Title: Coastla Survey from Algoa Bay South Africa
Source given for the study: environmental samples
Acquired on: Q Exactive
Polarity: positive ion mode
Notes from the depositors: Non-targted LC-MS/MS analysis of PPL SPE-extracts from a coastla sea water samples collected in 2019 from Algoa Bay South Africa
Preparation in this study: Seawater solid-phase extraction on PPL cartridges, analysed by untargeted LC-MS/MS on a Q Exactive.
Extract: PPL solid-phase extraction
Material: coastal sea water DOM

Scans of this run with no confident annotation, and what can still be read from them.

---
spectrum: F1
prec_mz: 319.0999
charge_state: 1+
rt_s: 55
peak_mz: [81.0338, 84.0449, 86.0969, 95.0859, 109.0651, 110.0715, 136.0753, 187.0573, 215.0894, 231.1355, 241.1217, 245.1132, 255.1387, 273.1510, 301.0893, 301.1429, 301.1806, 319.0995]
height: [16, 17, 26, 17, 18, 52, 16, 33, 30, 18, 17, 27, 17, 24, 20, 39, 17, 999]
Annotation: Mass differences fit H2O to 301.0893, C5H8O4 to 187.0573. Small ions: 110.0715 C5H8N3+, 109.0651 C7H9O+, 95.0859 C7H11+, 86.0969 C5H12N+, 84.0449 C4H6NO+.

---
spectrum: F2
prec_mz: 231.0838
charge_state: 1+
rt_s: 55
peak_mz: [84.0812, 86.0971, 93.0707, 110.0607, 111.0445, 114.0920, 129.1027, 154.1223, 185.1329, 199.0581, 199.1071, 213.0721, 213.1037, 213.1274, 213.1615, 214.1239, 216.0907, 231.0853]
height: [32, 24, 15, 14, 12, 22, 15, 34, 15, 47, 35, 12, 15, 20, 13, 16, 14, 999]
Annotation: Mass differences fit CH4O to 199.0581. Small ions: 84.0812 C5H10N+.

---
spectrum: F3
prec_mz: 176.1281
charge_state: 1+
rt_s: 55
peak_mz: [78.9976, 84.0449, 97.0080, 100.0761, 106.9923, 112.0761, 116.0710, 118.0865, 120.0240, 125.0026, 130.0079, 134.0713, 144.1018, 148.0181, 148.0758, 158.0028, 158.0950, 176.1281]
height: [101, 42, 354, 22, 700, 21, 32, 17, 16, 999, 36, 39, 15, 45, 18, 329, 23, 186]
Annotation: The ion is C8H18NO3+. This scan alone may not settle the call. Much of the strong signal is not assigned to this ion.

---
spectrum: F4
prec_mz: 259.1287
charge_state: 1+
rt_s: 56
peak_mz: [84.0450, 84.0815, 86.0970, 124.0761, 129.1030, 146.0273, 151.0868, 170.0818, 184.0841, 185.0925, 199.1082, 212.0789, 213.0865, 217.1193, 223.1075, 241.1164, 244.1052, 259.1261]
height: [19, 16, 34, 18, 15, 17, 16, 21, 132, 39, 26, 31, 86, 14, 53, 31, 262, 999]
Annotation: Mass differences fit 2 H2O to 223.1075, C2H6O to 213.0865. Small ions: 170.0818 C8H12NO3+, 124.0761 C7H10NO+, 86.0970 C5H12N+, 84.0815 C5H10N+, 84.0450 C4H6NO+.

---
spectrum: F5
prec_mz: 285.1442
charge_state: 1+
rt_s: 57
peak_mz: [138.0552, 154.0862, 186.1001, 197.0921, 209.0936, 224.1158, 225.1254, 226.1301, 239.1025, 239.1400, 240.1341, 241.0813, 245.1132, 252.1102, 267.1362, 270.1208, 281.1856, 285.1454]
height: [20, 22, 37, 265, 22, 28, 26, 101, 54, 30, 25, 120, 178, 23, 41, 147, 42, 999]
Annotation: Ion C13H21N2O5+, likely [M+H]+ of C13H20N2O5; structure open. Class: Carboxylic acids and derivatives. Confidence 0.86.
Ranked candidates for C13H20N2O5 [M+H]+: Palythene, CC=CNC1=C(OC)C(=NCC(=O)O)CC(O)(CO)C1: 48%; other: 52%

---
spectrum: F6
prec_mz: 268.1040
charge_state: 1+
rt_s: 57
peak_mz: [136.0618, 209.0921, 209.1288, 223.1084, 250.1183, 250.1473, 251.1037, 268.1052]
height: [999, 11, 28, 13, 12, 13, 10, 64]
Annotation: [M+H]+ of C10H13N5O4, probably Adenosine, Nc1ncnc2c1ncn2C1OC(CO)C(O)C1O. Confidence 0.81.
Ranked candidates for C10H13N5O4 [M+H]+: Adenosine, Nc1ncnc2c1ncn2C1OC(CO)C(O)C1O: 81%; other: 19%

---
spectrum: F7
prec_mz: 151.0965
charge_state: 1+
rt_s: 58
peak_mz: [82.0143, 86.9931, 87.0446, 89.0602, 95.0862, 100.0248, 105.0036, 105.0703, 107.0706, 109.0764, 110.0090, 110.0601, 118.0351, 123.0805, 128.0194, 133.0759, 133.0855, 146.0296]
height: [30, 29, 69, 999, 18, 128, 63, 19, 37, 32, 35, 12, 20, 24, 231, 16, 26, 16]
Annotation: [M+H]+ of C6H14O4, probably Triethylene glycol, OCCOCCOCCO. Class: Organooxygen compounds. Confidence 0.80.
Ranked candidates for C6H14O4 [M+H]+: Triethylene glycol, OCCOCCOCCO: 80%; other: 20%

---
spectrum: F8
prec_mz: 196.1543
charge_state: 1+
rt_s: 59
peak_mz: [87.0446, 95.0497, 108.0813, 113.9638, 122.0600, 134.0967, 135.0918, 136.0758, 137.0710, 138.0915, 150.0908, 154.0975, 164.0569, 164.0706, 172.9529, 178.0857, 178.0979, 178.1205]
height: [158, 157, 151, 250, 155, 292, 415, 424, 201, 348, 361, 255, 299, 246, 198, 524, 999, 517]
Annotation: Ion formula probably C8H22NO4+. The call may need more than this one scan.
